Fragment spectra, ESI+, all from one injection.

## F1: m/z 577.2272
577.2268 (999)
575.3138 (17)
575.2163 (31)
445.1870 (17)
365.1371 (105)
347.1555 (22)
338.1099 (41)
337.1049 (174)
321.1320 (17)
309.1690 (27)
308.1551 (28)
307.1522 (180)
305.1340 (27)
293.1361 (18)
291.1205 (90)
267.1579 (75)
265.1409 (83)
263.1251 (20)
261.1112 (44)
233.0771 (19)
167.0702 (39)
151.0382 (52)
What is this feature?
Candidate ion formulas, none certain: C24H37N2O14+ 0.12. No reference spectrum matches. tR 3.5 min.

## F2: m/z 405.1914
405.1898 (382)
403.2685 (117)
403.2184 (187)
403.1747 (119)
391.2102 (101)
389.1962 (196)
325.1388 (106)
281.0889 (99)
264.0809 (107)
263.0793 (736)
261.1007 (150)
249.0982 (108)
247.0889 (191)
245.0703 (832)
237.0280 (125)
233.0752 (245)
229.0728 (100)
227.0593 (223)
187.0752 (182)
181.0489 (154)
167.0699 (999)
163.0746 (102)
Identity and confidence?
Ion formula probably C22H29O7+. The call may need more than this one scan. Much of the strong signal is not assigned to this ion. tR 3.5 min.

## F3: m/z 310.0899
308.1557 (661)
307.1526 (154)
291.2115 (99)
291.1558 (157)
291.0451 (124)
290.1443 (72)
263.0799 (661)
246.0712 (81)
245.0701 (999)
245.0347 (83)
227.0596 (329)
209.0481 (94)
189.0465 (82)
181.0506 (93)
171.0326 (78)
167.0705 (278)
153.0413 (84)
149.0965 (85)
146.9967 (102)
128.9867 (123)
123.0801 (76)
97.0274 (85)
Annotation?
No formula scored well. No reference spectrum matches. tR 3.5 min.

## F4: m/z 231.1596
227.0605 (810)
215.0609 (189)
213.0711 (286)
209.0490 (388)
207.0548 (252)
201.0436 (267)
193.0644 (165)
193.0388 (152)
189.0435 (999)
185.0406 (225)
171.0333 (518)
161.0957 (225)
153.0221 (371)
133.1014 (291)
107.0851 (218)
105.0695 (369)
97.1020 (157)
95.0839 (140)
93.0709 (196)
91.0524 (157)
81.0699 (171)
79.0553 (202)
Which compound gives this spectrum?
Fragments with one fitting formula: 97.1020 C7H13+. No formula scored well. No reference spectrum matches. tR 3.5 min.

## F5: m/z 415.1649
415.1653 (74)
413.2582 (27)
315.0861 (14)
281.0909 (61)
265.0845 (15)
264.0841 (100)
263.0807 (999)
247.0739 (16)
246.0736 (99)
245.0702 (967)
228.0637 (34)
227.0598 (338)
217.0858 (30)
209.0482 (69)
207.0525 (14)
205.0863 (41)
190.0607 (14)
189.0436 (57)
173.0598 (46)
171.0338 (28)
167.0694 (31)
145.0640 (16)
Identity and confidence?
Candidate ion formulas, none certain: C20H23N4O6+ 0.13. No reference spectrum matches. tR 3.5 min.

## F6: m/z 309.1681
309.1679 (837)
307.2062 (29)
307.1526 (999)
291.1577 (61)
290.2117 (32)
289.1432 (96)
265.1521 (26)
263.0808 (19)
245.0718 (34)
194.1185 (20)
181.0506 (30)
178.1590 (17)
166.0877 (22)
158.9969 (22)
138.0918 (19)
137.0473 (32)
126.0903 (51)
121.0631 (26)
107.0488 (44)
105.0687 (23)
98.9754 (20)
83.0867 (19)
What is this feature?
Ion formula probably C15H26NaO5+. tR 3.6 min.

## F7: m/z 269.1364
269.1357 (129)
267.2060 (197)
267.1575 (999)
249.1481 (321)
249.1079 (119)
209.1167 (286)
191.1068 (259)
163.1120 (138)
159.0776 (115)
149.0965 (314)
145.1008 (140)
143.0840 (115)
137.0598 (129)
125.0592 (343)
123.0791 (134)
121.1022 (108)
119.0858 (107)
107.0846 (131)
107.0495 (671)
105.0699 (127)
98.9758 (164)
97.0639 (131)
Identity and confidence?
Losses from the precursor: C6H10O4 to 123.0791. Fragments with one fitting formula: 121.1022 C9H13+. No formula scored well. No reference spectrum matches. tR 3.6 min.

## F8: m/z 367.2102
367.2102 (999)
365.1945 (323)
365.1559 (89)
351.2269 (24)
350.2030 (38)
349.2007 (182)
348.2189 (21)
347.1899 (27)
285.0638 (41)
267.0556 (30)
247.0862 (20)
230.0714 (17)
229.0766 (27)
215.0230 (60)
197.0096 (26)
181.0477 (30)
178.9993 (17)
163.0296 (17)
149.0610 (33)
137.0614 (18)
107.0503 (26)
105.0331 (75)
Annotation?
Ion formula probably C18H32NaO6+. This scan alone may not settle the call. tR 3.7 min.

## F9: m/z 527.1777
343.1032 (24)
326.0964 (10)
325.0924 (61) = C15H17O8+
319.1522 (15)
199.0608 (44) = C9H11O5+
186.0847 (25)
185.0811 (205) = C9H13O4+
183.0556 (12)
182.0531 (101)
181.0498 (999) = C9H9O4+
155.0699 (36)
154.0611 (28)
153.0547 (89) = C8H9O3+
140.0464 (25)
125.0602 (12)
Best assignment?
Tentatively COc1cc(C(=O)OCC2OC(Oc3cc(OC)c(OC)c(OC)c3)C(O)C(O)C2O)cc(OC)c1O or a related isomer (C24H30O13, [M+H]+). tR 3.7 min.
Possible structures for C24H30O13 [M+H]+ (probability): COc1cc(C(=O)OCC2OC(Oc3cc(OC)c(OC)c(OC)c3)C(O)C(O)C2O)cc(OC)c1O, p=12%; COc1cc(OC)c(OC2OC(COC(=O)c3cc(OC)c(O)c(OC)c3)C(O)C(O)C2O)c(OC)c1 (in silico), p=4%; other, p=84%

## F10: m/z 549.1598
549.1605 (999) = precursor
534.1365 (10)
519.1108 (8)
365.0856 (21)
339.1385 (17)
339.1127 (17)
338.1096 (113)
337.1998 (13)
337.1613 (35)
337.1060 (665) = C18H18NaO5+
285.0655 (9)
234.0844 (13)
233.0790 (111)
220.0359 (30)
207.0626 (12)
206.0562 (13)
191.0332 (9)
185.0810 (40)
183.0547 (11)
182.0533 (27)
181.0500 (128) = C9H9O4+
153.0544 (12)
Best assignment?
Tentatively COc1cc(C(=O)OCC2OC(Oc3cc(OC)c(OC)c(OC)c3)C(O)C(O)C2O)cc(OC)c1O or a related isomer (C24H30O13, [M+Na]+). Likely class: Tannins. Another ion of the same compound would help confirm this. tR 3.7 min.

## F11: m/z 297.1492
297.1508 (122) = precursor
279.1383 (242) = C19H19O2+
251.1068 (166) = C17H15O2+
248.0882 (128)
247.0860 (999)
238.0959 (114)
237.0914 (483) = C16H13O2+
229.0752 (651)
225.0908 (126) = C15H13O2+
223.0765 (555) = C15H11O2+
219.0801 (222) = C16H11O+
215.0235 (217)
211.0741 (489) = C14H11O2+
210.0674 (112)
209.0958 (129) = C15H13O+
199.0739 (283) = C13H11O2+
197.0116 (138)
195.0772 (116)
183.0793 (111) = C13H11O+
151.0397 (180) = C8H7O3+
107.0497 (116) = C7H7O+
105.0335 (108) = C7H5O+
Identity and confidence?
Ion formula probably C19H21O3+. tR 3.8 min.

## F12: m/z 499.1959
499.1953 (337) = precursor
497.2738 (43)
329.1518 (13)
313.0935 (32)
301.0954 (19)
295.0825 (87)
289.1422 (31)
267.1159 (15)
253.0725 (14)
247.0870 (17)
233.0790 (14)
229.0765 (14)
186.0837 (23)
185.0811 (254)
169.0498 (100) = C8H9O4+
154.0620 (35)
153.0543 (94)
152.0421 (74)
151.0391 (999) = C8H7O3+
137.0603 (13)
125.0598 (30)
81.0327 (15)
Identity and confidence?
C25H32NaO9+; most likely C25H32O9 as [M+Na]+. No structure assigned. Another ion of the same compound would help confirm this. tR 3.8 min.

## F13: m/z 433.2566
433.2561 (236) = precursor
431.2069 (50)
416.2318 (52) = C21H30N5O4+
304.1522 (56) = C17H22NO4+
303.1457 (383) = C15H19N4O3+
301.0971 (59)
262.1276 (127)
261.1237 (999) = C14H17N2O3+
251.1527 (47)
247.0880 (80)
243.1144 (50) = C14H15N2O2+
240.1793 (57)
233.0800 (73)
223.1541 (58)
216.1234 (94)
215.1183 (542) = C13H15N2O+
188.1266 (49)
187.1234 (293) = C12H15N2+
181.1328 (52)
156.0773 (45) = C6H10N3O2+
137.0454 (55) = C5H5N4O+
110.0710 (165) = C5H8N3+
What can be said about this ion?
C21H33N6O4+; most likely C21H32N6O4 as [M+H]+. No structure assigned. tR 3.8 min.

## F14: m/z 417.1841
415.2206 (149)
373.0962 (275)
370.2599 (199)
356.0883 (147)
355.0884 (262)
351.2137 (187)
351.1775 (128)
337.0752 (274)
321.1096 (224) = C20H17O4+
294.1129 (398) = C18H16NO3+
272.1316 (173)
265.0434 (161)
234.1500 (340)
234.0930 (121) = C16H12NO+
209.0695 (181)
193.0860 (164) = C11H13O3+
188.0704 (999) = C11H10NO2+
181.0502 (120) = C9H9O4+
146.0615 (158) = C9H8NO+
137.0591 (129) = C8H9O2+
130.0633 (289)
107.0485 (535) = C7H7O+
Which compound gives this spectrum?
C25H25N2O4+; most likely C25H24N2O4 as [M+H]+. No structure assigned. This scan alone may not settle the call. tR 3.8 min.

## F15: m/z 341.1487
341.1500 (410) = precursor
339.2244 (295)
339.1796 (260)
321.2182 (219)
315.1700 (114)
270.0668 (142)
269.0690 (180)
251.0611 (128)
226.0506 (107)
225.0441 (999)
217.0706 (616)
207.0338 (795)
197.0131 (112)
189.0229 (172)
163.0755 (590) = C10H11O2+
159.0814 (123) = C11H11O+
147.0777 (123)
137.0594 (104)
109.1002 (134)
107.0484 (255)
105.0695 (134)
105.0327 (581)
Annotation?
C17H22N2NaO4+; most likely C17H22N2O4 as [M+Na]+. No structure assigned. Another ion of the same compound would help confirm this. tR 3.9 min.

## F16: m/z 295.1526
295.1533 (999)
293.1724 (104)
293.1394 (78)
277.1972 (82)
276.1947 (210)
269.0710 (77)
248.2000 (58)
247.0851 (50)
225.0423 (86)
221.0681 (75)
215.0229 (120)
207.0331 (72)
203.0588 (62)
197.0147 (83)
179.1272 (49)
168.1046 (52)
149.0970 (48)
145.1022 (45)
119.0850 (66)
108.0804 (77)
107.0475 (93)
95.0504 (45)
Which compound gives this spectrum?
Ion formula probably C16H23O5+. This scan alone may not settle the call. tR 3.9 min.

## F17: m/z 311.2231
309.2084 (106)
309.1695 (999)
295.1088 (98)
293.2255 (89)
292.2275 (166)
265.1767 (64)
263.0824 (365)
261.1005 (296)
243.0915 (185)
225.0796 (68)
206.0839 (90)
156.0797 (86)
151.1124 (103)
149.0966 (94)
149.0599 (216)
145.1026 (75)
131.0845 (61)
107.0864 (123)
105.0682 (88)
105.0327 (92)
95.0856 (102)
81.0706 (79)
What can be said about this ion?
Ion formula probably C18H31O4+. Another ion of the same compound would help confirm this. Much of the strong signal is not assigned to this ion. tR 4.0 min.

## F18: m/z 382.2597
382.2604 (999) = precursor
380.2491 (39)
380.2121 (76)
379.2107 (55)
365.1990 (23)
364.2483 (36) = C21H34NO4+
363.2203 (33)
308.2234 (163) = C18H30NO3+
291.2153 (162)
290.2129 (596) = C18H28NO2+
262.2178 (69) = C17H28NO+
247.0844 (36)
180.1035 (24) = C10H14NO2+
179.1316 (37)
167.0680 (37)
164.0719 (24) = C9H10NO2+
161.0974 (25) = C11H13O+
149.0928 (26)
136.0773 (47) = C8H10NO+
133.1017 (33) = C10H13+
123.0429 (41) = C7H7O2+
107.0858 (28) = C8H11+
What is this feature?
C21H36NO5+; most likely C21H35NO5 as [M+H]+. No structure assigned. tR 4.1 min.

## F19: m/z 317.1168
259.0895 (23)
250.0898 (26)
219.0206 (34)
211.0759 (39)
201.0072 (30)
199.0758 (23)
184.1340 (28)
158.9976 (28)
150.0632 (98)
149.0599 (999) = C9H9O2+
134.0674 (32)
133.1024 (23)
133.0650 (389) = C9H9O+
130.1235 (90)
121.0648 (38)
108.0525 (38)
107.0490 (557) = C7H7O+
106.0378 (29)
105.0693 (60) = C8H9+
105.0337 (347) = C7H5O+
98.9749 (33)
95.0850 (23)
Identity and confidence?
C15H22ClO5+; most likely C15H21ClO5 as [M+H]+. No structure assigned. This scan alone may not settle the call. tR 4.1 min.
Possible structures for C15H21ClO5 [M+H]+ (probability): 2-[2-[2-(2-chloroethoxy)ethoxy]ethoxy]ethyl benzoate, O=C(OCCOCCOCCOCCCl)c1ccccc1 (in silico), p=10%; other, p=90%

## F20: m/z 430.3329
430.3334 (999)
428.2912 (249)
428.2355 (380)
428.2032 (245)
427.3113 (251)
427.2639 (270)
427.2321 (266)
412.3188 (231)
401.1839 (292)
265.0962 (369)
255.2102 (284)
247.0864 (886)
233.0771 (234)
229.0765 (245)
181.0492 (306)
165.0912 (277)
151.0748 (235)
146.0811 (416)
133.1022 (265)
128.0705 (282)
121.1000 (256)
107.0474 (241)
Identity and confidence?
Composition C27H44NO3+; not identified further. This scan alone may not settle the call. tR 4.2 min.

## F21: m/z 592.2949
592.2952 (561) = precursor
590.3279 (163)
589.3213 (412)
575.2900 (63)
574.2858 (170) = C29H45NNaO7S+
534.2755 (104)
533.2762 (371)
532.2734 (999)
515.2649 (87)
514.2631 (242)
486.2412 (79)
485.2372 (237)
470.2664 (86)
434.3049 (131)
421.1529 (79)
416.2947 (84)
412.3224 (69)
394.3120 (81)
375.1608 (172)
255.2120 (273)
165.0908 (71)
120.9563 (116)
Which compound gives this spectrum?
C29H47NNaO8S+; most likely C29H47NO8S as [M+Na]+. No structure assigned. tR 4.2 min.

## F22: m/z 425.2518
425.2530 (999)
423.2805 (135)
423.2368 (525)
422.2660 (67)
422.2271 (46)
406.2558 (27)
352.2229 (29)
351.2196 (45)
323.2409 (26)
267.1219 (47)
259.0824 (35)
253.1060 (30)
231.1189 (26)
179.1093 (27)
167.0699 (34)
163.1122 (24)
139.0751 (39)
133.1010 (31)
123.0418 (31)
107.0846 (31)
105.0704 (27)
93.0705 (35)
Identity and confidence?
Candidate ion formulas, none certain: C21H38NaO7+ 0.10. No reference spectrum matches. tR 4.3 min.

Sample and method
Source: Homo sapiens
Instrument: impact
Material: feces
Method: C18 reverse phase, positive ESI, Bruker Maxis Impact
Clinical group: type 1 diabetes
Extract: methanol-water (1:1)
Dataset: SEED Grants - - Fecal
Tags: GNPS, SEED Grants, Metabolomics, Fecal
